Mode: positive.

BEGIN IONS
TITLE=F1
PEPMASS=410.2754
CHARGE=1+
81.0701 63 C6H9+
87.0442 44 C4H7O2+
89.0598 71 C4H9O2+
93.0700 37
95.0856 34
97.1013 81 C7H13+
99.0441 199 C5H7O2+
111.1169 56 C8H15+
117.0547 999 C5H9O3+
121.1013 83 C9H13+
133.0860 42 C6H13O3+
139.1118 254 C9H15O+
161.0810 82 C7H13O4+
171.1381 364 C10H19O2+
183.1381 712 C11H19O2+
195.1228 88 C8H19O5+
223.1179 93 C9H19O6+
END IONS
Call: Likely formula C19H36O8 ([M+NH4]+, ion C19H40NO8+). Elutes at 9.6 min.

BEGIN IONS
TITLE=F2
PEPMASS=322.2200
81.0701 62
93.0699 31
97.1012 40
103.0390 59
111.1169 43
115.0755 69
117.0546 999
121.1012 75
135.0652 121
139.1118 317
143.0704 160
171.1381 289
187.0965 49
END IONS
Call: Fragments with one fitting formula: 139.1118 C9H15O+, 121.1012 C9H13+, 117.0546 C5H9O3+, 115.0755 C6H11O2+, 103.0390 C4H7O3+, 81.0701 C6H9+. No formula scored well. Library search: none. Elutes at 9.7 min.

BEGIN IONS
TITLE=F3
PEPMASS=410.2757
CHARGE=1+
81.0701 31
89.0598 33
117.0547 999 C5H9O3+
121.1013 47 C9H13+
139.1118 167 C9H15O+
161.0810 103 C7H13O4+
171.1381 131 C10H19O2+
183.1382 214 C11H19O2+
END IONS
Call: Likely formula C19H36O8 ([M+NH4]+, ion C19H40NO8+). Elutes at 9.7 min.

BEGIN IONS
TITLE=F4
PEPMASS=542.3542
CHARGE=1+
81.0703 67 C6H9+
83.0495 77 C5H7O+
83.0858 75 C6H11+
87.0442 78 C4H7O2+
89.0599 489 C4H9O2+
93.0700 52 C7H9+
95.0856 89 C7H11+
97.1012 91 C7H13+
101.0599 170 C5H9O2+
107.0856 59 C8H11+
111.0443 453 C6H7O2+
111.1169 73 C8H15+
117.0548 999 C5H9O3+
121.1017 51 C9H13+
129.0548 281 C6H9O3+
133.0861 373 C6H13O3+
135.0806 50 C9H11O+
139.1122 63 C9H15O+
143.1069 60 C8H15O2+
145.0865 59 C7H13O3+
147.0662 49 C6H11O4+
161.0816 125 C7H13O4+
169.0863 85 C9H13O3+
171.1382 198 C10H19O2+
177.1125 102 C8H17O4+
187.0969 373 C9H15O4+
199.1696 410 C12H23O2+
245.1384 96 C12H21O5+
263.1049 987
303.1807 81
307.0554 86
327.2012 163 C14H31O8+
405.1649 89
447.3473 58
449.1957 64
542.3566 51 C25H52NO11+ precursor
END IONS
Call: Best ion formula, uncertain: C25H52NO11+. Elutes at 9.8 min.

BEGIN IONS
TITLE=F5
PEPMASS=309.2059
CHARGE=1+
81.0701 117 C6H9+
93.0699 67 C7H9+
95.0856 108 C7H11+
105.0701 53 C8H9+
107.0856 76 C8H11+
109.0649 62 C7H9O+
109.1013 66 C8H13+
111.0442 167 C6H7O2+
119.0856 79 C9H11+
121.1013 77 C9H13+
123.0806 53 C8H11O+
125.0599 62 C7H9O2+
131.0856 53 C10H11+
133.1013 89 C10H13+
135.0806 62 C9H11O+
135.1169 76 C10H15+
137.0599 999 C8H9O2+
147.1169 108 C11H15+
149.0963 78 C10H13O+
157.1015 62 C12H13+
161.0964 128 C11H13O+
161.1329 71 C12H17+
163.1119 62 C11H15O+
171.1171 65
175.1118 133 C12H15O+
189.1278 56 C13H17O+
203.1432 49 C14H19O+
203.1796 101 C15H23+
213.1641 57 C16H21+ (loss of C2H8O4)
217.1226 66
231.1751 169 C16H23O+ (loss of C2H6O3)
235.1324 67 C14H19O3+ (loss of C4H10O)
249.1469 55
249.1868 149
277.1806 652 C17H25O3+ (loss of CH4O)
295.1902 238 C17H27O4+ (loss of CH2)
END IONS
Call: Likely formula C18H28O4 ([M+H]+, ion C18H29O4+). Elutes at 10.0 min.

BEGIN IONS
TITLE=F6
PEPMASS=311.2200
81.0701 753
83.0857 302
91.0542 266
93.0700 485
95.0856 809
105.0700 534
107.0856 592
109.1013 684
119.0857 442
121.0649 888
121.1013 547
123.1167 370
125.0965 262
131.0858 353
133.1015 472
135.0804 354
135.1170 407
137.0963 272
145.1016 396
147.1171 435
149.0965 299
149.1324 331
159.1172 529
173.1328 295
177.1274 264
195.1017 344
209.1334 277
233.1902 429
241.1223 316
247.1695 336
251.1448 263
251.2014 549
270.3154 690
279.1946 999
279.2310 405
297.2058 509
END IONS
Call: Mass differences fit CH4O to 279.1946. Fragments with one fitting formula: 149.1324 C11H17+, 147.1171 C11H15+, 137.0963 C9H13O+, 135.1170 C10H15+, 135.0804 C9H11O+, 123.1167 C9H15+, 121.1013 C9H13+, 121.0649 C8H9O+, 119.0857 C9H11+, 109.1013 C8H13+, 107.0856 C8H11+, 105.0700 C8H9+, 95.0856 C7H11+, 93.0700 C7H9+, 91.0542 C7H7+, 83.0857 C6H11+, 81.0701 C6H9+. No formula scored well. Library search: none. Elutes at 10.5 min.

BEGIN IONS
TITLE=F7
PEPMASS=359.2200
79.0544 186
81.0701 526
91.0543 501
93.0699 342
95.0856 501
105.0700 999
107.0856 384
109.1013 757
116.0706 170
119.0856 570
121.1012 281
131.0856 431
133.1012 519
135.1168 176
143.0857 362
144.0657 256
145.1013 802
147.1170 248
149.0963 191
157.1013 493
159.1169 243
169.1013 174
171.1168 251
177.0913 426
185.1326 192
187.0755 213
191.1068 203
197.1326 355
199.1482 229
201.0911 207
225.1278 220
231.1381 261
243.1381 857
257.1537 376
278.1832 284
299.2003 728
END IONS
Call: Fragments with one fitting formula: 171.1168 C13H15+, 169.1013 C13H13+, 159.1169 C12H15+, 157.1013 C12H13+, 149.0963 C10H13O+, 147.1170 C11H15+, 145.1013 C11H13+, 144.0657 C6H10NO3+, 143.0857 C11H11+, 135.1168 C10H15+, 133.1012 C10H13+, 131.0856 C10H11+, 121.1012 C9H13+, 119.0856 C9H11+, 116.0706 C5H10NO2+, 109.1013 C8H13+, 107.0856 C8H11+, 105.0700 C8H9+, 95.0856 C7H11+, 93.0699 C7H9+, 91.0543 C7H7+, 81.0701 C6H9+, 79.0544 C6H7+. No formula scored well. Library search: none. Elutes at 10.5 min.

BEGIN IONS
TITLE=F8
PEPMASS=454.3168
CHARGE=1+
81.0701 101 C6H9+
85.1014 197 C6H13+
89.0599 999
93.0700 99 C7H9+
95.0856 130 C7H11+
105.0700 118 C8H9+
107.0857 102 C8H11+
109.1013 120 C8H13+
119.0857 126 C9H11+
133.0861 499
143.0858 123 C11H11+
145.1014 100 C11H13+
155.0856 119 C12H11+
157.1014 140 C12H13+
159.1170 140 C12H15+
169.1013 127 C13H13+
171.0806 242 C12H11O+
171.1170 133 C13H15+
177.1125 161
183.1169 175 C14H15+
185.1325 94 C14H17+
197.1327 350 C15H17+
211.1483 149 C16H19+
225.1278 269 C16H17O+
227.1435 261 C16H19O+
239.1438 148 C17H19O+
243.1382 110 C16H19O2+
253.1953 467
257.1538 96
281.1900 722
283.1748 145
299.2007 113
313.2159 415
341.2117 243 C22H29O3+
373.2383 473 C23H33O4+ (loss of C2H11NO2)
437.3474 169
END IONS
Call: Best ion formula, uncertain: C25H44NO6+. Elutes at 10.6 min.

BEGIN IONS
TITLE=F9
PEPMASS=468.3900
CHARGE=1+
89.0598 999
93.0699 30
95.0856 30
133.0861 671
163.0754 35
177.1124 218
195.1022 31
195.1229 46 C8H19O5+
239.1487 47 C10H23O6+
283.1752 564 C12H27O7+
447.3476 34
END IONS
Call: Likely formula C24H50O7 ([M+NH4]+, ion C24H54NO7+). Class: Organooxygen compounds. Elutes at 10.8 min.
Ranked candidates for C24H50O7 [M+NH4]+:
Hexaethylene glycol monododecyl ether, CCCCCCCCCCCCOCCOCCOCCOCCOCCOCCO: 38%
CCCCCCCCCCC(C)OCCOCCOCCOCCOCCOCCO (in silico): 5%
other: 57%

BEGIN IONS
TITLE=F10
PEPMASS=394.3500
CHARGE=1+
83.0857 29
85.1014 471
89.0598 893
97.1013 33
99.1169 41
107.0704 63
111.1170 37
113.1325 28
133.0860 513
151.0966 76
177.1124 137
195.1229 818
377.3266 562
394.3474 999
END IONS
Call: Fragments with one fitting formula: 151.0966 C6H15O4+, 133.0860 C6H13O3+, 107.0704 C4H11O3+, 89.0598 C4H9O2+, 85.1014 C6H13+. No formula scored well. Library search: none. Elutes at 10.8 min.

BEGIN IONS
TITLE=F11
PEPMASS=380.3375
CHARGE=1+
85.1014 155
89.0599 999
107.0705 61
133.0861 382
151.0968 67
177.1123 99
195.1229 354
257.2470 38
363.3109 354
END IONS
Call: Mass differences fit NH3 to 363.3109. Fragments with one fitting formula: 151.0968 C6H15O4+, 133.0861 C6H13O3+, 107.0705 C4H11O3+, 89.0599 C4H9O2+, 85.1014 C6H13+. No formula scored well. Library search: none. Elutes at 10.9 min.

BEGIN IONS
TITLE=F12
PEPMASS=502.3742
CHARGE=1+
81.0701 122 C6H9+
93.0700 77 C7H9+
95.0492 125 C6H7O+
95.0856 67 C7H11+
99.0805 84 C6H11O+
107.0856 71 C8H11+
109.0649 237 C7H9O+
119.0856 58 C9H11+
121.0649 91 C8H9O+
121.1013 101 C9H13+
123.0805 387 C8H11O+
125.0962 70 C8H13O+
127.0754 132 C7H11O2+
131.0857 79 C10H11+
133.1013 59 C10H13+
135.0805 62 C9H11O+
139.1118 69 C9H15O+
145.1013 81 C11H13+
149.0963 162 C10H13O+
153.0911 64 C9H13O2+
159.1170 100 C12H15+
161.0961 53 C11H13O+
163.1118 65 C11H15O+
175.1119 54 C12H15O+
177.1275 107 C12H17O+
201.1278 69 C14H17O+
219.1383 93 C14H19O2+
221.1538 75 C14H21O2+
237.1459 72
251.1643 224 C15H23O3+
255.1770 78
273.1851 273 C18H25O2+
291.1954 999
305.2109 509
323.2218 238
341.2328 129 C19H33O5+
END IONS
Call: Likely formula C27H48O7 ([M+NH4]+, ion C27H52NO7+). Elutes at 10.9 min.

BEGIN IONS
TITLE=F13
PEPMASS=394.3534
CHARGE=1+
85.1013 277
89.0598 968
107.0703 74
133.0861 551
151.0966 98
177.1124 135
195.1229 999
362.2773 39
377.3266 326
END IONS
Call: Mass differences fit NH3 to 377.3266. Fragments with one fitting formula: 151.0966 C6H15O4+, 133.0861 C6H13O3+, 107.0703 C4H11O3+, 89.0598 C4H9O2+, 85.1013 C6H13+. No formula scored well. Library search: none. Elutes at 10.9 min.

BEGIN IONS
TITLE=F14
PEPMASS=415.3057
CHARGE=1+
79.0544 71 C6H7+
81.0701 144 C6H9+
85.1014 76 C6H13+
91.0542 74 C7H7+
93.0700 69 C7H9+
95.0856 298 C7H11+
97.0649 57 C6H9O+
99.0804 110 C6H11O+
101.0598 160 C5H9O2+
105.0699 70 C8H9+
107.0854 47 C8H11+
109.0649 73 C7H9O+
109.1011 121 C8H13+
111.0441 101 C6H7O2+
113.0961 207 C7H13O+
119.0856 116 C9H11+
121.1013 45 C9H13+
123.0805 69 C8H11O+
129.0546 491 C6H9O3+
133.1011 68 C10H13+
137.0598 436 C8H9O2+
137.0960 62 C9H13O+
141.0908 83 C8H13O2+
159.1170 48 C12H15+
161.0813 123 C7H13O4+
161.1326 119 C12H17+
169.0863 83 C9H13O3+
175.1483 139 C13H19+
177.1274 145 C12H17O+
179.1432 58 C12H19O+
185.1322 72 C14H17+
193.1588 324 C13H21O+
203.1432 157 C14H19O+
221.1538 999 C14H21O2+
239.1641 113 C14H23O3+
253.1796 152 C15H25O3+
END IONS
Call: Likely formula C23H42O6 ([M+H]+, ion C23H43O6+). Elutes at 11.0 min.

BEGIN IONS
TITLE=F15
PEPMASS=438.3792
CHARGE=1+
85.1013 36
89.0598 999
133.0860 746
151.0966 71 C6H15O4+
177.1123 117
195.1228 56 C8H19O5+
239.1491 738 C10H23O6+
END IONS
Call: Likely formula C23H48O6 ([M+NH4]+, ion C23H52NO6+). Class: Organooxygen compounds. Elutes at 11.0 min.
Ranked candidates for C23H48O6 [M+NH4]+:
2-[2-[2-[2-(2-tridecoxyethoxy)ethoxy]ethoxy]ethoxy]ethanol, CCCCCCCCCCCCCOCCOCCOCCOCCOCCO: 20%
CCCCCCCCCCCC(C)OCCOCCOCCOCCOCCO (in silico): 11%
other: 69%

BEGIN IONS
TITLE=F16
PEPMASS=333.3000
81.0700 102 C6H9+
83.0855 51 C6H11+
85.1014 258 C6H13+
89.0598 999
93.0698 53 C7H9+
95.0857 81 C7H11+
97.1011 56 C7H13+
105.0697 52 C8H9+
107.0700 50 C4H11O3+
107.0852 41 C8H11+
109.1009 55 C8H13+
119.0858 69 C9H11+
121.1010 98 C9H13+
123.0805 37
123.1164 55 C9H15+
131.0850 43
133.0859 161
133.1013 42 C10H13+
145.1011 49
147.1164 66 C11H15+
151.0967 490 C6H15O4+
159.1169 47
161.0957 37
171.1165 41
173.1324 39
175.0582 62
185.1323 41
189.0735 57
203.0883 46
217.1043 40
245.1352 47
255.2105 40
273.2210 60
283.2053 45
283.2407 74
301.2167 174
END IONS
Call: Tentatively 2-[2-(2-tridecoxyethoxy)ethoxy]ethanol, CCCCCCCCCCCCCOCCOCCOCCO or a related isomer (C19H40O4, [M+H]+). Elutes at 11.0 min.
Ranked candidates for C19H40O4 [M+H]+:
2-[2-(2-tridecoxyethoxy)ethoxy]ethanol, CCCCCCCCCCCCCOCCOCCOCCO: 18%
other: 82%

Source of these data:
Source given for the study: environmental samples
Acquired on: Q Exactive
Study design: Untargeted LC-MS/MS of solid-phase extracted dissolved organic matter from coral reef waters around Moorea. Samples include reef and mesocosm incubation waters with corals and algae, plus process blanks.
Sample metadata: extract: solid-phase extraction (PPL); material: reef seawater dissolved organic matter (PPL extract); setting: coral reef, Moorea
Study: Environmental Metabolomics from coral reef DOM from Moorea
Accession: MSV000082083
